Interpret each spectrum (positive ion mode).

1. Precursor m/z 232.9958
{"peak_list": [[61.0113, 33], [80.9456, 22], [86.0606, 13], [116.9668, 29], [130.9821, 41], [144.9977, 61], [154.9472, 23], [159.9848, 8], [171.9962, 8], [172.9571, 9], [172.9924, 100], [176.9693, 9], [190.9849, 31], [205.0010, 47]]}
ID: Likely inorganic or metal-containing ion. This scan alone may not settle the call. Elutes at 45 s.

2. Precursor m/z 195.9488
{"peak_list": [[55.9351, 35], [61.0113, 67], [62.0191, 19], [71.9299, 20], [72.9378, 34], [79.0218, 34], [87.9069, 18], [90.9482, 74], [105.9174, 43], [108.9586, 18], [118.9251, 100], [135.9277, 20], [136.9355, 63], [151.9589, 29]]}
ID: Likely inorganic or metal-containing ion. Elutes at 45 s.

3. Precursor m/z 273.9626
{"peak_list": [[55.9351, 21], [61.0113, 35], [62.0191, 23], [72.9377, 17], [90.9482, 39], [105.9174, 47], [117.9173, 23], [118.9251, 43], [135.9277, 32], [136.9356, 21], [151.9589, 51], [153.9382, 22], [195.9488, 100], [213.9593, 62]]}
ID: Likely inorganic or metal-containing ion. Elutes at 46 s.

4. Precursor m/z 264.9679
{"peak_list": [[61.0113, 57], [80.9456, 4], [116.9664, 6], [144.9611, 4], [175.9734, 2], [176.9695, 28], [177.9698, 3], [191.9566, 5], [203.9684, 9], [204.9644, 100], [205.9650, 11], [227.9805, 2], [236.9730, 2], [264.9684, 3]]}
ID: Likely inorganic or metal-containing ion. Elutes at 46 s.

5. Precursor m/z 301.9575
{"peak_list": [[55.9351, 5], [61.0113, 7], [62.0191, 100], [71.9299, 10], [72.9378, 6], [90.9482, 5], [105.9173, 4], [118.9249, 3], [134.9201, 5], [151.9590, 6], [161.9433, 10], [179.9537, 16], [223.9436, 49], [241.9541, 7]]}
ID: Likely inorganic or metal-containing ion. Elutes at 47 s.

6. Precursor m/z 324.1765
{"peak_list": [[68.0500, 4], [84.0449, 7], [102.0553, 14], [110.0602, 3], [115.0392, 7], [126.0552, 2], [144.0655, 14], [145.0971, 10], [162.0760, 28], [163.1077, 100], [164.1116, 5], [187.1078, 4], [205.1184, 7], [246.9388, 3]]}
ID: Fragments: 163.1077 C6H15N2O3+, 162.0760 C6H12NO4+, 145.0971 C6H13N2O2+, 144.0655 C6H10NO3+, 102.0553 C4H8NO2+, 84.0449 C4H6NO+. Ion C12H26N3O7+, likely [M+H]+ of C12H25N3O7; structure open. Likely class: Organooxygen compounds. Elutes at 47 s.
Candidates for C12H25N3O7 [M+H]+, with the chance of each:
- 4-O-(6-Amino-6-deoxy-glucopyranosyl)-2-deoxy-streptamine, NCC1OC(OC2C(N)CC(N)C(O)C2O)C(O)C(O)C1O, p=27%
- Paromamine, NC1CC(N)C(OC2OC(CO)C(O)C(O)C2N)C(O)C1O, p=21%
- Tobramycin, fragment AB or degraded, NC1CC(N)C(OC2OC(CO)C(O)C(N)C2O)C(O)C1O, p=10%
- not listed, p=42%

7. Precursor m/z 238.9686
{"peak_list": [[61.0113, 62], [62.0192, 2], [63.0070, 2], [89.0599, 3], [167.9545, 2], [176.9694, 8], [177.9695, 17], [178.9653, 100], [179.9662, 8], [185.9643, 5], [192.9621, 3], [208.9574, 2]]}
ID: Likely inorganic or metal-containing ion. Elutes at 47 s.

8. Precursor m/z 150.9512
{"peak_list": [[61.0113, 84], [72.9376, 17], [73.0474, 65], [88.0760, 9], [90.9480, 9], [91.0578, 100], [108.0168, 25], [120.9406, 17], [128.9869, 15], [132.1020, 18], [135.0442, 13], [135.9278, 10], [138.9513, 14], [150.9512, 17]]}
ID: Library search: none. No formula scored well. Neutral losses: CH2O to 120.9406. Elutes at 47 s.

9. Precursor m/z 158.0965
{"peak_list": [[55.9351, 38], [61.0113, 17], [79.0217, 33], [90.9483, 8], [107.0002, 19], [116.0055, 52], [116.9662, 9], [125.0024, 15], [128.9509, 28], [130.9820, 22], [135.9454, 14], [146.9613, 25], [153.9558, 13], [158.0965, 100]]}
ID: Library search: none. No formula scored well. Elutes at 48 s.

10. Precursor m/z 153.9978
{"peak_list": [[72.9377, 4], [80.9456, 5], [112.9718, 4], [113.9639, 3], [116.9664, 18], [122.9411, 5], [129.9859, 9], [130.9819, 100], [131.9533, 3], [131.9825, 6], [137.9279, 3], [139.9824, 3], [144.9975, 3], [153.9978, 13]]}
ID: Likely inorganic or metal-containing ion. Elutes at 48 s.

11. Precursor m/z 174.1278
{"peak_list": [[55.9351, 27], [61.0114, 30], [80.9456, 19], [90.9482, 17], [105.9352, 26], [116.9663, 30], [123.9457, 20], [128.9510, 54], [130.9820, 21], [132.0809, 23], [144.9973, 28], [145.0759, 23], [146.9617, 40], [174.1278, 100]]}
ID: Tentative composition C12H16N+. This scan alone may not settle the call. Much of the strong signal is not assigned to this ion. Elutes at 48 s.

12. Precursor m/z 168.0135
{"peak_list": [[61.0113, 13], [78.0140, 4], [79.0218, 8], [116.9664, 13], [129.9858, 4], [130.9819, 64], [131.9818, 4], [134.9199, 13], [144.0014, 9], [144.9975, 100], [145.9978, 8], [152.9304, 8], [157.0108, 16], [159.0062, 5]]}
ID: Likely inorganic or metal-containing ion. This scan alone may not settle the call. Elutes at 49 s.

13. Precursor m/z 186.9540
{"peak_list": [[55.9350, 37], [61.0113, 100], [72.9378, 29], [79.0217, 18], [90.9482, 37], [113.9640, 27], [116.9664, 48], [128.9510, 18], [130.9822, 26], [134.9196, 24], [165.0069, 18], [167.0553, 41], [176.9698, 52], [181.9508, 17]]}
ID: Likely inorganic or metal-containing ion. Elutes at 49 s.

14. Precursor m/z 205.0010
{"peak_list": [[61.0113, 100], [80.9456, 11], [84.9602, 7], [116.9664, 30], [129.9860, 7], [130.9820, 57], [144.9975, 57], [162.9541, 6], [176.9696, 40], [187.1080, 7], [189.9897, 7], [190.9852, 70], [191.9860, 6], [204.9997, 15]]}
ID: Likely inorganic or metal-containing ion. Elutes at 49 s.

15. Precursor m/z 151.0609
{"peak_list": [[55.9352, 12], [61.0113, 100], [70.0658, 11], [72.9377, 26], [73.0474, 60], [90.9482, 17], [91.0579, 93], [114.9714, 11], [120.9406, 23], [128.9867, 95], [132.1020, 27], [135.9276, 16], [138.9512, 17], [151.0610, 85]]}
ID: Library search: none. No formula scored well. Elutes at 51 s.

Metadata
Instrument: Q Exactive HF
Preparation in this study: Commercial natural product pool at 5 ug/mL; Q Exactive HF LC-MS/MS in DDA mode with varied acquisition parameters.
Dose: 5 ug/mL
Material: commercial natural products pool
Method: DDA, isolation window setting 3
Study: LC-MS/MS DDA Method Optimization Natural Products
